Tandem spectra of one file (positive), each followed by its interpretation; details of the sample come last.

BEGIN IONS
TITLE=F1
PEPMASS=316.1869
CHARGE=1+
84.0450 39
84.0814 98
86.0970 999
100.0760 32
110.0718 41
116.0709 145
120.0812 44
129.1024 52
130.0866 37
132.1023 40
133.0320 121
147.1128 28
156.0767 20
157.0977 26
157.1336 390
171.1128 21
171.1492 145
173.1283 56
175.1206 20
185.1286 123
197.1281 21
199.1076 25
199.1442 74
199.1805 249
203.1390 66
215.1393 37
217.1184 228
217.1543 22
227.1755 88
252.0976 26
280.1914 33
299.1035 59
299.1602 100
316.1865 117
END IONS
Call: Likely formula C14H25N3O5 ([M+H]+, ion C14H26N3O5+). Confidence 0.76. Observed at 22 s.
Peak formulas, by exact mass: 84.0814 C5H10N+; 86.0970 C5H12N+; 110.0718 C5H8N3+; 116.0709 C5H10NO2+; 120.0812 C8H10N+; 129.1024 C6H13N2O+; 132.1023 C6H14NO2+; 157.1336 C8H17N2O+; 171.1492 C9H19N2O+; 173.1283 C8H17N2O2+; 185.1286 C9H17N2O2+; 199.1442 C10H19N2O2+; 199.1805 C11H23N2O+; 203.1390 C9H19N2O3+; 217.1184 C9H17N2O4+; 227.1755 C12H23N2O2+; 299.1602 C14H23N2O5+; 316.1865 precursor

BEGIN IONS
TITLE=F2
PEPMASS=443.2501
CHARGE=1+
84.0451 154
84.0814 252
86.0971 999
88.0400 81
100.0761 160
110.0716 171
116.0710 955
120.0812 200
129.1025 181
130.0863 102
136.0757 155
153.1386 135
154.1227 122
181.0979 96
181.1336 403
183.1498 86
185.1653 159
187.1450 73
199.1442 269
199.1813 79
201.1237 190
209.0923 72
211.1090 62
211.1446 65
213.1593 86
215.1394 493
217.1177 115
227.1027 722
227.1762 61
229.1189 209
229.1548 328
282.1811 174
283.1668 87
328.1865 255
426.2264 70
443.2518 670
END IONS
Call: Likely formula C20H34N4O7 ([M+H]+, ion C20H35N4O7+). Confidence 0.71. Observed at 23 s.
Peak formulas, by exact mass: 84.0451 C4H6NO+; 84.0814 C5H10N+; 86.0971 C5H12N+; 88.0400 C3H6NO2+; 100.0761 C5H10NO+; 110.0716 C5H8N3+; 116.0710 C5H10NO2+; 120.0812 C8H10N+; 129.1025 C6H13N2O+; 130.0863 C6H12NO2+; 136.0757 C8H10NO+; 153.1386 C9H17N2+; 154.1227 C9H16NO+; 181.0979 C9H13N2O2+; 181.1336 C10H17N2O+; 183.1498 C10H19N2O+; 185.1653 C10H21N2O+; 187.1450 C9H19N2O2+; 199.1442 C10H19N2O2+; 199.1813 C11H23N2O+; 201.1237 C9H17N2O3+; 209.0923 C10H13N2O3+; 211.1090 C10H15N2O3+; 211.1446 C11H19N2O2+; 213.1593 C11H21N2O2+; 215.1394 C10H19N2O3+; 217.1177 C9H17N2O4+; 227.1027 C10H15N2O4+; 227.1762 C12H23N2O2+; 229.1189 C10H17N2O4+; 229.1548 C11H21N2O3+; 282.1811 C14H24N3O3+; 328.1865 C15H26N3O5+; 443.2518 precursor
Candidates for C20H34N4O7 [M+H]+, with the chance of each: 0.11 CC(C)C(N)C(=O)NC(C(=O)NC(CCC(=O)O)C(=O)N1CCCC1C(=O)O)C(C)C (in silico); 0.89 other

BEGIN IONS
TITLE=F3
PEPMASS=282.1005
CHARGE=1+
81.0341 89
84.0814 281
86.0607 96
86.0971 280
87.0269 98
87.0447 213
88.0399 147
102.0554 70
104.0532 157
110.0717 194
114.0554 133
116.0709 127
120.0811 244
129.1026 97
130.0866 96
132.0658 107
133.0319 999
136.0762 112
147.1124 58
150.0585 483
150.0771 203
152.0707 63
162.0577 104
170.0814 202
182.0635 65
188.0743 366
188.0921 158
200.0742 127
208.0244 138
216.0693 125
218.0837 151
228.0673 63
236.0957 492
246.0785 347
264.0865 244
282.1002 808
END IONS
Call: Likely formula C10H19NO6S ([M+H]+, ion C10H20NO6S+). Confidence 0.80. Observed at 23 s.
Peak formulas, by exact mass: 81.0341 C5H5O+; 84.0814 C5H10N+; 86.0607 C4H8NO+; 86.0971 C5H12N+; 87.0269 C4H7S+; 87.0447 C4H7O2+; 88.0399 C3H6NO2+; 102.0554 C4H8NO2+; 104.0532 C4H10NS+; 114.0554 C5H8NO2+; 116.0709 C5H10NO2+; 120.0811 C8H10N+; 130.0866 C6H12NO2+; 132.0658 C5H10NO3+; 133.0319 C5H9O2S+; 136.0762 C8H10NO+; 150.0585 C5H12NO2S+; 150.0771 C5H12NO4+; 152.0707 C8H10NO2+; 162.0577 C6H12NO2S+; 170.0814 C8H12NO3+; 182.0635 C9H12NOS+; 188.0743 C8H14NO2S+; 188.0921 C8H14NO4+; 200.0742 C9H14NO2S+; 216.0693 C9H14NO3S+; 236.0957 C9H18NO4S+; 282.1002 precursor

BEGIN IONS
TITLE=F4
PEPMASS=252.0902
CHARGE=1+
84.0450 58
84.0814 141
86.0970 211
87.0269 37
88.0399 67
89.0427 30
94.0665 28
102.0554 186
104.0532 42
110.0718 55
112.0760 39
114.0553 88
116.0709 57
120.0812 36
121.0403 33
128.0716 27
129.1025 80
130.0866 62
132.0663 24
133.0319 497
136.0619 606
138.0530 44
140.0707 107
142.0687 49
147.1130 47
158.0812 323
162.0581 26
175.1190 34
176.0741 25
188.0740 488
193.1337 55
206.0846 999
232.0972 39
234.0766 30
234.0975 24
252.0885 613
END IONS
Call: Precursor loses CH2O2 to 206.0846, CH2O2 + H2O to 188.0740. Small ions: 158.0812 C7H12NO3+, 136.0619 C5H6N5+, 130.0866 C6H12NO2+, 116.0709 C5H10NO2+, 114.0553 C5H8NO2+, 110.0718 C5H8N3+, 102.0554 C4H8NO2+, 88.0399 C3H6NO2+, 86.0970 C5H12N+, 84.0814 C5H10N+, 84.0450 C4H6NO+. Observed at 24 s.

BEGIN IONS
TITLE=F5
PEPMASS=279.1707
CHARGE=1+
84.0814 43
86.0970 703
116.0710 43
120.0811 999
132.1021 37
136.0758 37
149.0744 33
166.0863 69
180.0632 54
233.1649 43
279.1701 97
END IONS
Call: [M+H]+ of C15H22N2O3; a weak lead is H-Phe-Leu-OH, CC(C)CC(NC(=O)C(N)Cc1ccccc1)C(=O)O or something close to it. Likely class: Carboxylic acids and derivatives. Confidence 0.54. Observed at 24 s.
Peak formulas, by exact mass: 84.0814 C5H10N+; 86.0970 C5H12N+; 116.0710 C5H10NO2+; 120.0811 C8H10N+; 166.0863 C9H12NO2+; 233.1649 C14H21N2O+; 279.1701 precursor

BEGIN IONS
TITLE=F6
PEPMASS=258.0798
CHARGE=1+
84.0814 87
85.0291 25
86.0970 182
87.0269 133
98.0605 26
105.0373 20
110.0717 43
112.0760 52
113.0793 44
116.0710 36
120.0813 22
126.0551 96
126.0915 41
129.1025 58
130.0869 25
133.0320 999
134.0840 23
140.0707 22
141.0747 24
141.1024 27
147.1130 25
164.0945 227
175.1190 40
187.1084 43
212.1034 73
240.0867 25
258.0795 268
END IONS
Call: Small ions: 126.0551 C6H8NO2+, 112.0760 C6H10NO+, 86.0970 C5H12N+, 84.0814 C5H10N+. Observed at 24 s.

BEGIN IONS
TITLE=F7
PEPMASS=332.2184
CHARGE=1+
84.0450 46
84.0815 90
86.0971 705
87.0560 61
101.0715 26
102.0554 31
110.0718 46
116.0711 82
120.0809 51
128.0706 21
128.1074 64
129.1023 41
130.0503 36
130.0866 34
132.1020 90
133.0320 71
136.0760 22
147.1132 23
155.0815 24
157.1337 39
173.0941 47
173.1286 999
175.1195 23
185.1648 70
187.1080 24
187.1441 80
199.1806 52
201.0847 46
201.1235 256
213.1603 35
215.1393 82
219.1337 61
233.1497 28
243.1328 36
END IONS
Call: [M+H]+ of C15H29N3O5; a weak lead is Ser-Ile-Leu, CCC(C)C(NC(=O)C(N)CO)C(=O)NC(CC(C)C)C(=O)O or something close to it. Likely class: Carboxylic acids and derivatives. Confidence 0.50. Observed at 25 s.
Peak formulas, by exact mass: 84.0450 C4H6NO+; 84.0815 C5H10N+; 86.0971 C5H12N+; 87.0560 C3H7N2O+; 110.0718 C5H8N3+; 116.0711 C5H10NO2+; 120.0809 C8H10N+; 128.1074 C7H14NO+; 129.1023 C6H13N2O+; 132.1020 C6H14NO2+; 173.1286 C8H17N2O2+; 185.1648 C10H21N2O+; 187.1441 C9H19N2O2+; 199.1806 C11H23N2O+; 201.1235 C9H17N2O3+; 215.1393 C10H19N2O3+; 219.1337 C9H19N2O4+
Candidates for C15H29N3O5 [M+H]+, with the chance of each: 0.16 Ser-Ile-Ile, CCC(C)C(NC(=O)C(NC(=O)C(N)CO)C(C)CC)C(=O)O; 0.10 Ser-Ile-Leu, CCC(C)C(NC(=O)C(N)CO)C(=O)NC(CC(C)C)C(=O)O; 0.04 Ser-Leu-Leu, CC(C)CC(NC(=O)C(CC(C)C)NC(=O)C(N)CO)C(=O)O; 0.04 Ser-Leu-Ile, CCC(C)C(NC(=O)C(CC(C)C)NC(=O)C(N)CO)C(=O)O; 0.66 other

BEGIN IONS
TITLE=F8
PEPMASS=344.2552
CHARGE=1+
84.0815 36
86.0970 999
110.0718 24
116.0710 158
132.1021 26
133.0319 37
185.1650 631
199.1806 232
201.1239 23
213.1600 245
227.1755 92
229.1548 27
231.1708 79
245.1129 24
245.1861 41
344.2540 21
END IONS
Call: [M+H]+ of C17H33N3O4; a weak lead is Val-Leu-Ile, CCC(C)C(NC(=O)C(CC(C)C)NC(=O)C(N)C(C)C)C(=O)O or something close to it. Likely class: Polypeptides. Confidence 0.51. Observed at 25 s.
Peak formulas, by exact mass: 86.0970 C5H12N+; 116.0710 C5H10NO2+; 185.1650 C10H21N2O+; 199.1806 C11H23N2O+; 213.1600 C11H21N2O2+; 227.1755 C12H23N2O2+; 231.1708 C11H23N2O3+; 245.1861 C12H25N2O3+; 344.2540 precursor

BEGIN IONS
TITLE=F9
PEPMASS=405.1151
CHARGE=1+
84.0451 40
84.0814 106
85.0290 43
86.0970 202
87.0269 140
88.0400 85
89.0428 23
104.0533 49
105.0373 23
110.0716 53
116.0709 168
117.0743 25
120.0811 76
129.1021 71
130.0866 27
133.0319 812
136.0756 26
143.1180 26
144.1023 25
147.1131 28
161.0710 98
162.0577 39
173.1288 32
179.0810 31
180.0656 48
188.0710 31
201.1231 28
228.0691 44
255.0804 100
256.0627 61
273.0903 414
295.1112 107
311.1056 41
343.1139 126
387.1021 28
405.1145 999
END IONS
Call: Small ions: 129.1021 C6H13N2O+, 120.0811 C8H10N+, 116.0709 C5H10NO2+, 110.0716 C5H8N3+, 86.0970 C5H12N+, 85.0290 C4H5O2+, 84.0814 C5H10N+. Observed at 26 s.

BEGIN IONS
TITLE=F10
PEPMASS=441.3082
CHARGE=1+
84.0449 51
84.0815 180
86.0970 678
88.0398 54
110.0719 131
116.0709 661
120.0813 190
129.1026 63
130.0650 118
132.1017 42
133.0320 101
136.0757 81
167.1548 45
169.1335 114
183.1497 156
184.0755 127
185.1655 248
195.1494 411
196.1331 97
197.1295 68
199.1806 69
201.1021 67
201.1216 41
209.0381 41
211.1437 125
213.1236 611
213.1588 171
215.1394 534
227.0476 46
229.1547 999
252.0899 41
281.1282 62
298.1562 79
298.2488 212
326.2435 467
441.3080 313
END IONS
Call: Ion formula probably C22H41N4O5+. A better scan would help confirm this. Confidence 0.71. Observed at 26 s.
Peak formulas, by exact mass: 84.0449 C4H6NO+; 84.0815 C5H10N+; 86.0970 C5H12N+; 88.0398 C3H6NO2+; 110.0719 C5H8N3+; 116.0709 C5H10NO2+; 120.0813 C8H10N+; 129.1026 C6H13N2O+; 130.0650 C9H8N+; 132.1017 C6H14NO2+; 136.0757 C8H10NO+; 167.1548 C10H19N2+; 169.1335 C9H17N2O+; 183.1497 C10H19N2O+; 184.0755 C12H10NO+; 185.1655 C10H21N2O+; 195.1494 C11H19N2O+; 196.1331 C11H18NO2+; 197.1295 C10H17N2O2+; 199.1806 C11H23N2O+; 201.1021 C12H13N2O+; 211.1437 C11H19N2O2+; 213.1236 C10H17N2O3+; 215.1394 C10H19N2O3+; 229.1547 C11H21N2O3+; 298.2488 C16H32N3O2+; 326.2435 C17H32N3O3+; 441.3080 precursor

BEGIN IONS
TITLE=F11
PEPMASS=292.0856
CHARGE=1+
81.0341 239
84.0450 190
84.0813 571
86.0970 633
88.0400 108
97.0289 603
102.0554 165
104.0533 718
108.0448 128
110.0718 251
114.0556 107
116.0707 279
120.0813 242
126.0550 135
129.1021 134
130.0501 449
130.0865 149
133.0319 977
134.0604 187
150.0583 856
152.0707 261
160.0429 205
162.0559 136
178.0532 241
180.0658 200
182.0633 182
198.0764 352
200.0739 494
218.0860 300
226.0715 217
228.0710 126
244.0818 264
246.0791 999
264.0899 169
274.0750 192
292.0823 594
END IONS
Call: Precursor loses H2O to 274.0750, CH4S to 244.0818, C2H2O3 to 218.0860, C5H8O4 to 160.0429. Ranked ion formulas (unconfirmed): C11H18NO6S+, score 0.62. If right, neutral C11H17NO6S, [M+H]+. Assuming C11H18NO6S+: fragment formulas: 274.0750 C11H16NO5S+, 264.0899 C10H18NO5S+, 246.0791 C10H16NO4S+, 244.0818 C10H14NO6+, 226.0715 C10H12NO5+, 200.0739 C9H14NO2S+, 198.0764 C9H12NO4+, 182.0633 C9H12NOS+, 180.0658 C9H10NO3+, 178.0532 C6H12NO3S+, 162.0559 C9H8NO2+, 160.0429 C6H10NO2S+, 152.0707 C8H10NO2+, 150.0583 C5H12NO2S+, 134.0604 C8H8NO+, 133.0319 C5H9O2S+, 130.0865 C6H12NO2+, 130.0501 C5H8NO3+, 126.0550 C6H8NO2+, 120.0813 C8H10N+, 116.0707 C5H10NO2+, 114.0556 C5H8NO2+, 108.0448 C6H6NO+, 104.0533 C4H10NS+, 102.0554 C4H8NO2+, 97.0289 C5H5O2+, 88.0400 C3H6NO2+, 86.0970 C5H12N+, 84.0813 C5H10N+, 84.0450 C4H6NO+, 81.0341 C5H5O+. Observed at 26 s.

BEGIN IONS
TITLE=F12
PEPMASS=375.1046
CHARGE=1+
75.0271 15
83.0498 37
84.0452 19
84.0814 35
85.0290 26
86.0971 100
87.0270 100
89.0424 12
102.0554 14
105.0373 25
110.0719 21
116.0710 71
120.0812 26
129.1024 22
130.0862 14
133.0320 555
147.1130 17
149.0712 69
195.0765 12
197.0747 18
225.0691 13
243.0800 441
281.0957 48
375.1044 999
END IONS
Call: Small ions: 116.0710 C5H10NO2+, 86.0971 C5H12N+, 84.0814 C5H10N+, 83.0498 C5H7O+. Ranked ion formulas (unconfirmed): C15H23N2O5S2+, score 0.37. Observed at 27 s.

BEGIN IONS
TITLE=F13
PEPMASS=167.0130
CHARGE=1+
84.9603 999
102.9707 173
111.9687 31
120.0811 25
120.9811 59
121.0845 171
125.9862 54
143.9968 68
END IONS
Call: Likely inorganic or metal-containing ion. Confidence 0.80. Observed at 27 s.

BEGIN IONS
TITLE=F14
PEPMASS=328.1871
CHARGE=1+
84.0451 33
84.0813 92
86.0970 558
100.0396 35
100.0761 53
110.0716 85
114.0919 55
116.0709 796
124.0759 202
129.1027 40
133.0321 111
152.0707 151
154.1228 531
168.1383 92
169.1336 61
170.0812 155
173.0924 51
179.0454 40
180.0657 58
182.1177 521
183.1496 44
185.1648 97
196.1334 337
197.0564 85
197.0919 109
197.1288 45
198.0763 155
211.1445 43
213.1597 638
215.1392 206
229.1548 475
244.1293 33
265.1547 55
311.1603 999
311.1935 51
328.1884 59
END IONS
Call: Precursor loses NH3 to 311.1603. Ranked ion formulas (unconfirmed): C15H26N3O5+, score 0.88. If right, neutral C15H25N3O5, [M+H]+. Assuming C15H26N3O5+: fragments: 311.1603 C15H23N2O5+, 265.1547 C14H21N2O3+, 229.1548 C11H21N2O3+, 215.1392 C10H19N2O3+, 213.1597 C11H21N2O2+, 211.1445 C11H19N2O2+, 198.0763 C9H12NO4+, 197.1288 C10H17N2O2+, 197.0919 C9H13N2O3+, 197.0564 C8H9N2O4+, 196.1334 C11H18NO2+, 185.1648 C10H21N2O+, 183.1496 C10H19N2O+, 182.1177 C10H16NO2+, 180.0657 C9H10NO3+, 173.0924 C7H13N2O3+, 170.0812 C8H12NO3+, 169.1336 C9H17N2O+, 168.1383 C10H18NO+, 154.1228 C9H16NO+, 152.0707 C8H10NO2+, 129.1027 C6H13N2O+, 124.0759 C7H10NO+, 116.0709 C5H10NO2+, 114.0919 C6H12NO+, 110.0716 C5H8N3+, 100.0761 C5H10NO+, 86.0970 C5H12N+, 84.0813 C5H10N+. Observed at 27 s.

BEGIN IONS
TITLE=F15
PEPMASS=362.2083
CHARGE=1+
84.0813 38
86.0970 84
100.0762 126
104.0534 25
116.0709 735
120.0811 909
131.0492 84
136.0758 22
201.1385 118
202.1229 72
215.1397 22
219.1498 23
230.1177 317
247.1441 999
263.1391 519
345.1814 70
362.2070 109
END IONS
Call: [M+H]+ of C19H27N3O4; a weak lead is Val-Phe-Pro, CC(C)C(N)C(=O)NC(Cc1ccccc1)C(=O)N1CCCC1C(=O)O or something close to it. Likely class: Carboxylic acids and derivatives. Confidence 0.52. Observed at 28 s.
Peak formulas, by exact mass: 86.0970 C5H12N+; 100.0762 C5H10NO+; 116.0709 C5H10NO2+; 120.0811 C8H10N+; 131.0492 C9H7O+; 201.1385 C13H17N2+; 202.1229 C13H16NO+; 230.1177 C14H16NO2+; 247.1441 C14H19N2O2+; 263.1391 C14H19N2O3+; 345.1814 C19H25N2O4+; 362.2070 precursor

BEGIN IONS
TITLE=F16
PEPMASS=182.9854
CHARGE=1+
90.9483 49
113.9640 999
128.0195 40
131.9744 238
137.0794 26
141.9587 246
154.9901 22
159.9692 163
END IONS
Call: Likely inorganic or metal-containing ion. Confidence 0.80. Observed at 28 s.

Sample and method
Organism: Mus musculus
Acquired on: Q Exactive
Preparation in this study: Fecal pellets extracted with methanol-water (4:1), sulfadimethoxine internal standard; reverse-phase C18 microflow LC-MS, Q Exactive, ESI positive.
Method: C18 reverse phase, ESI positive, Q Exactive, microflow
Treatment: iron-deficient diet
Extract: methanol-water (4:1)
Health: healthy
Diet phase: returned to normal diet
Time: day 75
Material: feces
Study: 09182020 Mouse diet study microflow
Keywords: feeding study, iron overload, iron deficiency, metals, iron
